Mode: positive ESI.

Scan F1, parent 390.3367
52.0320: 263
53.9888: 266
67.0552: 474 (C5H7+)
71.0861: 292 (C5H11+)
81.0705: 707 (C6H9+)
85.0655: 708 (C5H9O+)
89.0602: 634
93.0706: 999 (C7H9+)
95.0864: 641 (C7H11+)
105.0704: 517 (C8H9+)
107.0865: 485 (C8H11+)
109.1018: 292 (C8H13+)
119.0859: 779 (C9H11+)
121.1018: 629 (C9H13+)
133.1012: 467 (C10H13+)
149.1328: 368 (C11H17+)
161.1330: 438 (C12H17+)
163.1485: 495 (C12H19+)
352.3510: 278
-> Best ion formula, uncertain: C25H44NO2+. Estimated probability 0.83. Energy setting: 27.5.

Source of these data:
Study organism: Persicaria chinensis
MS platform: Q Exactive
Dataset: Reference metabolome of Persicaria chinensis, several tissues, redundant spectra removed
